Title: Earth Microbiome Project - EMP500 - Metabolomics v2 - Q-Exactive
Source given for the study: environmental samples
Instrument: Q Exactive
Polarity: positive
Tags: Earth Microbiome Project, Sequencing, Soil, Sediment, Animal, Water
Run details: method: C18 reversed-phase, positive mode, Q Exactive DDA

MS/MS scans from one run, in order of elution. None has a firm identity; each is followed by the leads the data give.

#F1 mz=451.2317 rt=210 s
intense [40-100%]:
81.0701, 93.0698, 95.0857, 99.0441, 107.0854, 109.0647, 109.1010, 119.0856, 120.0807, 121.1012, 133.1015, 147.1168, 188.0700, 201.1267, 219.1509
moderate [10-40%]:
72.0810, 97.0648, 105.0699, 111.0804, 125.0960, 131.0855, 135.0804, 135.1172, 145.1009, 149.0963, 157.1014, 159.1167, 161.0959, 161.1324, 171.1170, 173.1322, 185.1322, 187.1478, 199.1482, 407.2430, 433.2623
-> Best ion formula, uncertain: C20H36KN4O5+. Another ion of the same compound would help confirm this.
Peak assignments: 72.0810 C4H10N+; 81.0701 C6H9+; 93.0698 C7H9+; 95.0857 C7H11+; 97.0648 C6H9O+; 99.0441 C5H7O2+; 105.0699 C8H9+; 107.0854 C8H11+; 109.0647 C7H9O+; 109.1010 C8H13+; 111.0804 C7H11O+; 119.0856 C9H11+; 120.0807 C8H10N+; 125.0960 C8H13O+; 135.0804 C9H11O+; 149.0963 C10H13O+; 157.1014 C12H13+; 161.0959 C11H13O+; 171.1170 C13H15+; 185.1322 C14H17+; 187.1478 C14H19+; 188.0700 C11H10NO2+; 199.1482 C15H19+; 201.1267 C14H17O+; 219.1509 C13H24K+; 407.2430 C19H36KN4O3+ loss of CO2

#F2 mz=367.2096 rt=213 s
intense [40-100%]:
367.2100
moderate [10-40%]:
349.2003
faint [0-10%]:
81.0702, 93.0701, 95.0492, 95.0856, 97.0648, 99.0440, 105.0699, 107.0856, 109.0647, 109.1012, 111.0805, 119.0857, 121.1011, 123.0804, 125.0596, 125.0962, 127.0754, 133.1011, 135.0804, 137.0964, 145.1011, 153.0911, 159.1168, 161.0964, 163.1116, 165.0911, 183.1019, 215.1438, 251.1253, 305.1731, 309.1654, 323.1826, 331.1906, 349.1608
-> C18H32NaO6+; most likely C18H32O6 as [M+Na]+. No structure assigned. This scan alone may not settle the call.
Peak assignments: 81.0702 C6H9+; 93.0701 C7H9+; 95.0492 C6H7O+; 95.0856 C7H11+; 97.0648 C6H9O+; 99.0440 C5H7O2+; 105.0699 C8H9+; 107.0856 C8H11+; 109.0647 C7H9O+; 109.1012 C8H13+; 111.0805 C7H11O+; 119.0857 C9H11+; 123.0804 C8H11O+; 125.0596 C7H9O2+; 125.0962 C8H13O+; 127.0754 C7H11O2+; 135.0804 C9H11O+; 137.0964 C9H13O+; 153.0911 C9H13O2+; 161.0964 C11H13O+; 163.1116 C11H15O+; 165.0911 C10H13O2+; 183.1019 C10H15O3+; 215.1438 C15H19O+; 251.1253 C12H20NaO4+; 305.1731 C16H26NaO4+ loss of C2H6O2; 323.1826 C16H28NaO5+ loss of C2H4O; 367.2100 C18H32NaO6+ precursor

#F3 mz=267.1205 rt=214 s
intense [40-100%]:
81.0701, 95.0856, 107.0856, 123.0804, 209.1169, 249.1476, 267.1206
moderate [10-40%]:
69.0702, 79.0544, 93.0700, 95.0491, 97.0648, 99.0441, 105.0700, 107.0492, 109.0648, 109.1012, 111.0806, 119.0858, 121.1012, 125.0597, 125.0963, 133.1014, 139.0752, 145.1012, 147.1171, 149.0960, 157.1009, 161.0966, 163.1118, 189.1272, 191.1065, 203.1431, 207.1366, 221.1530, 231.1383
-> Best ion formula, uncertain: C12H20NaO5+. Another ion of the same compound would help confirm this.
Peak assignments: 69.0702 C5H9+; 79.0544 C6H7+; 81.0701 C6H9+; 93.0700 C7H9+; 95.0491 C6H7O+; 95.0856 C7H11+; 97.0648 C6H9O+; 99.0441 C5H7O2+; 105.0700 C8H9+; 107.0492 C7H7O+; 107.0856 C8H11+; 109.0648 C7H9O+; 109.1012 C8H13+; 111.0806 C7H11O+; 119.0858 C9H11+; 123.0804 C8H11O+; 125.0597 C7H9O2+; 125.0963 C8H13O+; 139.0752 C8H11O2+; 149.0960 C10H13O+; 161.0966 C11H13O+; 163.1118 C11H15O+; 191.1065 C12H15O2+ loss of H5NaO3; 209.1169 C12H17O3+ loss of H3NaO2; 267.1206 C12H20NaO5+ precursor

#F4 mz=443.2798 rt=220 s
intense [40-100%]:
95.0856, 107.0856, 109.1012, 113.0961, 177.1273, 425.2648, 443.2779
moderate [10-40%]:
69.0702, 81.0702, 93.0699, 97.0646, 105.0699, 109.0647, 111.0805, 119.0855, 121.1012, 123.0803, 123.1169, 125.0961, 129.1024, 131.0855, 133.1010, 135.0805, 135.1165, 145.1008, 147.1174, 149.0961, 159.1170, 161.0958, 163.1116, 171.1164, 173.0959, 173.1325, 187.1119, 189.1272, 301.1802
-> Formula candidates: C27H39O5+ (score 0.85, explains 90%). Assuming C27H39O5+: peaks explained: 301.1802 C19H25O3+, 189.1272 C13H17O+, 187.1119 C13H15O+, 177.1273 C12H17O+, 173.0959 C12H13O+, 171.1164 C13H15+, 163.1116 C11H15O+, 161.0958 C11H13O+, 149.0961 C10H13O+, 135.0805 C9H11O+, 125.0961 C8H13O+, 123.0803 C8H11O+, 119.0855 C9H11+, 113.0961 C7H13O+, 111.0805 C7H11O+, 109.1012 C8H13+, 109.0647 C7H9O+, 107.0856 C8H11+, 105.0699 C8H9+, 97.0646 C6H9O+, 95.0856 C7H11+, 93.0699 C7H9+, 81.0702 C6H9+, 69.0702 C5H9+.

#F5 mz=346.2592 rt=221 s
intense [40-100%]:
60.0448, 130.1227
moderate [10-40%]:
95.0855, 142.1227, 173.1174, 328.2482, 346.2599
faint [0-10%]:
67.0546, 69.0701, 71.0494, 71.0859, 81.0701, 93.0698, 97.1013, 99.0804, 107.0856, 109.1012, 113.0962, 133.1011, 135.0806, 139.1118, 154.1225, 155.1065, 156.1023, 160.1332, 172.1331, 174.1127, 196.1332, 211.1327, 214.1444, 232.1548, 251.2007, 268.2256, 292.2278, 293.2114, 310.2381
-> Best ion formula, uncertain: C18H36NO5+. This scan alone may not settle the call.
Peak assignments: 60.0448 C2H6NO+; 67.0546 C5H7+; 81.0701 C6H9+; 95.0855 C7H11+; 99.0804 C6H11O+; 109.1012 C8H13+; 130.1227 C7H16NO+; 139.1118 C9H15O+; 142.1227 C8H16NO+; 154.1225 C9H16NO+; 160.1332 C8H18NO2+; 172.1331 C9H18NO2+; 214.1444 C11H20NO3+; 293.2114 C18H29O3+ loss of 2 H2O + NH3; 310.2381 C18H32NO3+ loss of 2 H2O; 328.2482 C18H34NO4+ loss of H2O; 346.2599 C18H36NO5+ precursor

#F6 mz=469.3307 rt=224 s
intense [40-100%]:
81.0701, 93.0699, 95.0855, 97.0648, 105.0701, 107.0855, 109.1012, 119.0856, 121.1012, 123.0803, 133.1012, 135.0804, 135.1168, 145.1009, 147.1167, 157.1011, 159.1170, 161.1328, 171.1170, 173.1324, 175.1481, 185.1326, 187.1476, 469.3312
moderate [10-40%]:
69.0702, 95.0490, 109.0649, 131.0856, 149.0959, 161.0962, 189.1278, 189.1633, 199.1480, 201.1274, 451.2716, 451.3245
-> Best ion formula, uncertain: C30H45O4+. This scan alone may not settle the call.
Peak assignments: 69.0702 C5H9+; 81.0701 C6H9+; 93.0699 C7H9+; 95.0490 C6H7O+; 95.0855 C7H11+; 97.0648 C6H9O+; 105.0701 C8H9+; 107.0855 C8H11+; 109.0649 C7H9O+; 109.1012 C8H13+; 119.0856 C9H11+; 123.0803 C8H11O+; 135.0804 C9H11O+; 149.0959 C10H13O+; 157.1011 C12H13+; 161.0962 C11H13O+; 171.1170 C13H15+; 175.1481 C13H19+; 185.1326 C14H17+; 187.1476 C14H19+; 189.1278 C13H17O+; 189.1633 C14H21+; 199.1480 C15H19+; 201.1274 C14H17O+; 469.3312 C30H45O4+ precursor

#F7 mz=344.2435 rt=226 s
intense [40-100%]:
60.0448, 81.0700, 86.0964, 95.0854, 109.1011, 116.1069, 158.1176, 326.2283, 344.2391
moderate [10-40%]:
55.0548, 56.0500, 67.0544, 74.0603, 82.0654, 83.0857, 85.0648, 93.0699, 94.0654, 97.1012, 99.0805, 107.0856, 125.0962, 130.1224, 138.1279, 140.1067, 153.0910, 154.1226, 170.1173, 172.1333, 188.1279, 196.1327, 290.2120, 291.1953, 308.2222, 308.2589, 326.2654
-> Formula candidates: C18H34NO5+ (score 0.87, explains 94%). Assuming C18H34NO5+: main product ions: 308.2222 C18H30NO3+, 291.1953 C18H27O3+, 290.2120 C18H28NO2+, 196.1327 C11H18NO2+, 188.1279 C9H18NO3+, 172.1333 C9H18NO2+, 170.1173 C9H16NO2+, 158.1176 C8H16NO2+, 154.1226 C9H16NO+, 153.0910 C9H13O2+, 140.1067 C8H14NO+, 138.1279 C9H16N+, 130.1224 C7H16NO+, 125.0962 C8H13O+, 116.1069 C6H14NO+, 109.1011 C8H13+, 107.0856 C8H11+, 99.0805 C6H11O+, 97.1012 C7H13+, 95.0854 C7H11+, 94.0654 C6H8N+, 93.0699 C7H9+, 86.0964 C5H12N+, 85.0648 C5H9O+, 83.0857 C6H11+, 82.0654 C5H8N+, 81.0700 C6H9+, 74.0603 C3H8NO+, 67.0544 C5H7+, 60.0448 C2H6NO+, 56.0500 C3H6N+, 55.0548 C4H7+. Losses from the precursor: 2 H2O to 308.2222, 3 H2O to 290.2120.

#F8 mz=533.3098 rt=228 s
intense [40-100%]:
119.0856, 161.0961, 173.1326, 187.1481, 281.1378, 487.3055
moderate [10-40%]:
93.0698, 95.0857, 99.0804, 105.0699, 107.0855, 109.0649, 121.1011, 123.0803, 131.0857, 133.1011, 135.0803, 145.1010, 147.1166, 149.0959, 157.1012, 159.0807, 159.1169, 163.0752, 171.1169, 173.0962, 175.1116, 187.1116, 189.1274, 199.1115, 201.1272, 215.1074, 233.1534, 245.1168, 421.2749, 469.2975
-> Formula candidates: C30H45O8+ (score 0.52, explains 100%). Assuming C30H45O8+: fragment formulas: 487.3055 C29H43O6+, 421.2749 C28H37O3+, 281.1378 C15H21O5+, 245.1168 C15H17O3+, 233.1534 C15H21O2+, 215.1074 C14H15O2+, 201.1272 C14H17O+, 199.1115 C14H15O+, 189.1274 C13H17O+, 187.1481 C14H19+, 187.1116 C13H15O+, 175.1116 C12H15O+, 173.0962 C12H13O+, 171.1169 C13H15+, 163.0752 C10H11O2+, 161.0961 C11H13O+, 159.0807 C11H11O+, 157.1012 C12H13+, 149.0959 C10H13O+, 135.0803 C9H11O+, 123.0803 C8H11O+, 119.0856 C9H11+, 109.0649 C7H9O+, 107.0855 C8H11+, 105.0699 C8H9+, 99.0804 C6H11O+, 95.0857 C7H11+, 93.0698 C7H9+. Losses from the precursor: CH2O2 to 487.3055.
